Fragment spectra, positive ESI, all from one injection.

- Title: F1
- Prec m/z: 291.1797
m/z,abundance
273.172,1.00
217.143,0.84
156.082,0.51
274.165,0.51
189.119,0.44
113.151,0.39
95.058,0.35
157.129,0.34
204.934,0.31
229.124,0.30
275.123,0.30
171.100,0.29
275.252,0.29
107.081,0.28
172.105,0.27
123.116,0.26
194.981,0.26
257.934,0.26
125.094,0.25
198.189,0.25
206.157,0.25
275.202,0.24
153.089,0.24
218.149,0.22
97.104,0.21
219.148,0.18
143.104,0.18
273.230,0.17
Tentative composition C14H27O6+. This scan alone may not settle the call. Much of the strong signal is not assigned to this ion. Observed at 4.1 min.

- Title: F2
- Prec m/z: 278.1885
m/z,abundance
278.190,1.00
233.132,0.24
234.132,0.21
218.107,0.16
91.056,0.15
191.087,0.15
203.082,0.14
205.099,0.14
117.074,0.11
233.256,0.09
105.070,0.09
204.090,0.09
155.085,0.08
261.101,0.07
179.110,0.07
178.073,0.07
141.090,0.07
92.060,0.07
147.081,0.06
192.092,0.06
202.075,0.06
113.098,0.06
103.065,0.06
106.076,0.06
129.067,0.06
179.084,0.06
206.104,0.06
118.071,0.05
Tentative composition C20H24N+. Observed at 4.1 min.

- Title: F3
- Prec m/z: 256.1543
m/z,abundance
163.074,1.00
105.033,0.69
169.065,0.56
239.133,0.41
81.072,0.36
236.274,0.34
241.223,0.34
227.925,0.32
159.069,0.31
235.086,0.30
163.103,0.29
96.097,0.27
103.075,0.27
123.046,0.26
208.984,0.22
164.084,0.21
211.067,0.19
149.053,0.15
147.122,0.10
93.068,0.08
Ion formula C13H22NO4+; adduct and structure open. This scan alone may not settle the call. Much of the strong signal is not assigned to this ion. Observed at 4.2 min.

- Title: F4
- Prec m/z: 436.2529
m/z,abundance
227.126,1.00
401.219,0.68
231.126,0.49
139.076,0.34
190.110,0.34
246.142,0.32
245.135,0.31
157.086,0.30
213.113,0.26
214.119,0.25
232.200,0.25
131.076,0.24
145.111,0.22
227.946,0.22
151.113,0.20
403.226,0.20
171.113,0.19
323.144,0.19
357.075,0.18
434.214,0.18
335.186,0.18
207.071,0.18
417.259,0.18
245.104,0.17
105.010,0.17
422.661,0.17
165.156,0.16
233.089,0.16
Ion formula C20H38NO9+; adduct and structure open. This scan alone may not settle the call. Observed at 4.2 min.

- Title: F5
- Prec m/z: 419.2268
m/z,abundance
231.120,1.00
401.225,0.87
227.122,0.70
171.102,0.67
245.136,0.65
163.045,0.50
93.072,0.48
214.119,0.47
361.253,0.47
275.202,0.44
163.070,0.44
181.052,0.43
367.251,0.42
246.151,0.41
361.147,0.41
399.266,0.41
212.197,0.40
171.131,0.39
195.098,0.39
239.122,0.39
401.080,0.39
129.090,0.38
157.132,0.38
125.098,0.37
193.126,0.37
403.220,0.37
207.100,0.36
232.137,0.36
Tentative composition C20H35O9+. This scan alone may not settle the call. Much of the strong signal is not assigned to this ion. Observed at 4.2 min.

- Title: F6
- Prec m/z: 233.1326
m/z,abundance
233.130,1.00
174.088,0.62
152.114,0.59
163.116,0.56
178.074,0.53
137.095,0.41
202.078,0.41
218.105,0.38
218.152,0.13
Tentative composition C18H17+. This scan alone may not settle the call. Much of the strong signal is not assigned to this ion. Observed at 4.2 min.

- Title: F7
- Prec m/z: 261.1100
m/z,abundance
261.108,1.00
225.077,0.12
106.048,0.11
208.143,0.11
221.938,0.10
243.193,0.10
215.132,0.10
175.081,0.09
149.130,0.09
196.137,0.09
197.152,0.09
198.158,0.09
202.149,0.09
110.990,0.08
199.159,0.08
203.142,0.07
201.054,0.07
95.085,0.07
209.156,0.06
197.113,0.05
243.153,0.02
Tentative composition C13H18NaO4+. This scan alone may not settle the call. Observed at 4.2 min.

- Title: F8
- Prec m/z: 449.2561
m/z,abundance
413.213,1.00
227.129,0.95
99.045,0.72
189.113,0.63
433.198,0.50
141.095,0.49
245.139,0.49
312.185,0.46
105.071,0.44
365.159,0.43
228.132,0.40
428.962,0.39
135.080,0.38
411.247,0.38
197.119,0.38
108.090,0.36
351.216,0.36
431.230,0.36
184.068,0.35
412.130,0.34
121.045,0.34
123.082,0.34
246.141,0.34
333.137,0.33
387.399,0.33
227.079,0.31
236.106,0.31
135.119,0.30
Tentative composition C20H42NaO7S+. The call may need more than this one scan. Observed at 4.2 min.

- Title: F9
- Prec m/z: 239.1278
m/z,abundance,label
163.075,1.00,C10H11O2+ (C3H8O2 lost)
105.034,0.37,C7H5O+ (C6H14O3 lost)
117.090,0.26,C6H13O2+ (C7H6O2 lost)
164.078,0.08,
123.052,0.08,
133.088,0.06,
106.041,0.05,
219.979,0.05,
221.145,0.04,
80.106,0.04,
223.145,0.04,
124.044,0.04,
163.032,0.04,
181.215,0.04,
222.116,0.04,
118.092,0.04,
C13H19O4+; most likely C13H18O4 as [M+H]+. No structure assigned. This scan alone may not settle the call. (p = 0.85). Observed at 4.2 min.
Chance of each structure for C13H18O4 [M+H]+: 1-(2-hydroxypropoxy)propan-2-yl benzoate, CC(O)COCC(C)OC(=O)c1ccccc1 31% | 1-(1-hydroxypropan-2-yloxy)propan-2-yl benzoate, CC(CO)OCC(C)OC(=O)c1ccccc1 7% | something else 62%

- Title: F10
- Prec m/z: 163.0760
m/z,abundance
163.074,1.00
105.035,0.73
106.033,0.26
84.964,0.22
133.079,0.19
Ion formula C10H11O2+; adduct and structure open. This scan alone may not settle the call. Observed at 4.2 min.

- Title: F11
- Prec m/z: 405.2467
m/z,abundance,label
387.238,1.00,C20H35O7+ (H2O lost)
217.143,0.62,C11H21O4+ (C9H16O4 lost)
245.140,0.33,C12H21O5+ (C8H16O3 lost)
227.130,0.32,
125.095,0.32,C8H13O+
388.238,0.27,
189.112,0.26,C9H17O4+
369.227,0.18,C20H33O6+ (2 H2O lost)
97.101,0.17,C7H13+
246.144,0.12,
153.090,0.12,C9H13O2+
247.146,0.12,
171.103,0.11,C9H15O3+
209.119,0.11,C12H17O3+ (C8H20O5 lost)
193.051,0.10,C10H9O4+
219.145,0.10,
172.108,0.09,
197.135,0.09,
294.181,0.09,
229.136,0.09,
258.151,0.09,
218.147,0.09,
143.106,0.08,C8H15O2+
329.186,0.08,
322.201,0.08,
360.079,0.08,
200.131,0.08,
152.139,0.08,
Tentative composition C20H37O8+. Observed at 4.3 min.

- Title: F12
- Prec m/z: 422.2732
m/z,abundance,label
387.237,1.00,C20H35O7+ (H2O + NH3 lost)
245.139,0.34,C12H21O5+ (C8H19NO3 lost)
217.144,0.32,C11H21O4+
171.100,0.25,C9H15O3+
227.129,0.22,C12H19O4+ (C8H21NO4 lost)
189.114,0.20,
369.226,0.19,C20H33O6+ (2 H2O + NH3 lost)
125.097,0.15,C8H13O+
388.244,0.11,
405.247,0.10,C20H37O8+ (NH3 lost)
97.100,0.10,C7H13+
246.138,0.09,
370.225,0.08,C19H32NO6+ (CH8O2 lost)
389.237,0.08,
354.315,0.08,
194.959,0.07,
133.823,0.07,
267.159,0.06,
123.043,0.06,C7H7O2+
107.081,0.06,
368.948,0.06,
111.080,0.06,C7H11O+
169.088,0.06,
190.112,0.06,
155.108,0.05,C9H15O2+
232.128,0.05,
207.137,0.05,C13H19O2+
386.265,0.05,
Tentative composition C20H40NO8+. Observed at 4.3 min.

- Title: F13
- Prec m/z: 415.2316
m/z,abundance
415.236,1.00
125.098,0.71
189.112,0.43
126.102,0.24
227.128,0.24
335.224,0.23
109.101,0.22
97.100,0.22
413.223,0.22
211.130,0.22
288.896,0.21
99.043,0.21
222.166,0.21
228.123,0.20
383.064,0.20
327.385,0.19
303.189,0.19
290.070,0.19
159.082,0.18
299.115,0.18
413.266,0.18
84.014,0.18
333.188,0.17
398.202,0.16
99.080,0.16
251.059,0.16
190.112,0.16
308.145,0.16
Tentative composition C21H35O8+. This ion alone may not settle the call. Much of the strong signal is not assigned to this ion. Observed at 4.4 min.

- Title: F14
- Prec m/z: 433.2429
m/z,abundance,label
227.126,1.00,C12H19O4+
245.140,0.50,C12H21O5+ (C9H16O4 lost)
415.232,0.50,C21H35O8+ (H2O lost)
125.101,0.23,
189.112,0.23,C9H17O4+
246.143,0.23,
171.102,0.22,C9H15O3+
327.698,0.17,
289.190,0.16,
172.110,0.16,
218.158,0.15,
83.096,0.15,
212.139,0.14,
228.135,0.14,
241.161,0.14,
107.086,0.14,C8H11+
195.128,0.14,
315.129,0.14,
141.163,0.13,C10H21+
196.085,0.13,
279.157,0.13,
233.125,0.13,
339.062,0.13,
259.147,0.12,
329.103,0.12,
431.242,0.12,
261.140,0.12,
321.117,0.12,C13H21O9+ (C8H16 lost)
Tentative composition C21H37O9+. Observed at 4.4 min.

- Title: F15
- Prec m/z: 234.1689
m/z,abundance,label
217.143,1.00,C11H21O4+ (NH3 lost)
199.133,0.15,C11H19O3+ (H2O + NH3 lost)
125.095,0.13,C8H13O+ (C3H11NO3 lost)
135.079,0.08,C9H11O+ (C2H13NO3 lost)
153.091,0.08,C9H13O2+ (C2H11NO2 lost)
107.086,0.07,C8H11+ (C3H13NO4 lost)
126.101,0.07,
97.104,0.06,
117.076,0.05,
171.140,0.05,
218.146,0.05,
108.090,0.05,
118.087,0.05,
201.136,0.05,
93.070,0.04,C7H9+ (C4H15NO4 lost)
200.133,0.04,
117.948,0.04,
90.902,0.04,
154.089,0.04,
217.108,0.04,
91.054,0.03,
171.105,0.03,
189.110,0.03,
Tentatively azelaic acid monoethyl ester, CCOC(=O)CCCCCCCC(=O)O (C11H20O4, [M+NH4]+). (p = 0.66). Observed at 4.4 min.
Chance of each structure for C11H20O4 [M+NH4]+: azelaic acid monoethyl ester, CCOC(=O)CCCCCCCC(=O)O 66% | something else 34%

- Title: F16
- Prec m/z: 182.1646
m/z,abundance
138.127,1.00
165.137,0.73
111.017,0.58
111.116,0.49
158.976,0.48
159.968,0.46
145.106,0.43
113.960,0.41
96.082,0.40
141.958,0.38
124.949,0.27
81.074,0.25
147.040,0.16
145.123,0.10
Tentative composition C10H20N3+. This scan alone may not settle the call. Much of the strong signal is not assigned to this ion. Observed at 4.4 min.

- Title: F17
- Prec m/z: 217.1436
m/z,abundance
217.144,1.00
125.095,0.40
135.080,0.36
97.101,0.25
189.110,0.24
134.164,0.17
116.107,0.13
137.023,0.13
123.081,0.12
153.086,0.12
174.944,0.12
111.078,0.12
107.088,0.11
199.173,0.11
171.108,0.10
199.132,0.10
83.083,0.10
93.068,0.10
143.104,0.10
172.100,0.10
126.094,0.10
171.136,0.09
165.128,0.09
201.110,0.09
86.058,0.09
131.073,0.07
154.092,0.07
Tentatively azelaic acid monoethyl ester, CCOC(=O)CCCCCCCC(=O)O (C11H20O4, [M+H]+). Observed at 4.4 min.

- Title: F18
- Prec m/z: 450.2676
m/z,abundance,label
227.128,1.00,C12H19O4+
415.234,0.70,C21H35O8+ (H2O + NH3 lost)
397.222,0.37,C21H33O7+ (2 H2O + NH3 lost)
245.137,0.34,C12H21O5+
171.101,0.33,C9H15O3+
416.236,0.24,
97.102,0.21,C7H13+
228.130,0.17,
246.142,0.16,
189.110,0.15,
434.249,0.10,
153.092,0.09,C9H13O2+
433.235,0.09,
125.120,0.08,
183.102,0.08,C10H15O3+
417.237,0.08,
227.171,0.08,
148.166,0.08,
308.215,0.07,
322.098,0.07,
125.098,0.07,
143.106,0.07,C8H15O2+
220.144,0.07,
333.162,0.07,
111.084,0.07,
242.165,0.07,
415.300,0.07,
107.088,0.06,
Tentative composition C21H40NO9+. Observed at 4.5 min.

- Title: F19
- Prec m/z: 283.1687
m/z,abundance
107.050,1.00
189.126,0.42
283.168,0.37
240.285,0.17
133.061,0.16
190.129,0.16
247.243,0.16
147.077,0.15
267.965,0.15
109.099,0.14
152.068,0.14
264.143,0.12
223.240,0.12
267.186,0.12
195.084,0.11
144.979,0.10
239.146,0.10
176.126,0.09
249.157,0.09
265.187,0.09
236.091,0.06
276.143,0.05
Tentative composition C19H23O2+. This scan alone may not settle the call. Much of the strong signal is not assigned to this ion. Observed at 4.5 min.

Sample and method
Sample origin: Homo sapiens
MS platform: maXis
Sample metadata: time: week 5.5; treatment: common beauty products applied; clinical group: healthy; method: C18 positive ESI, maXis Q-TOF; material: skin swab, Arm
Project: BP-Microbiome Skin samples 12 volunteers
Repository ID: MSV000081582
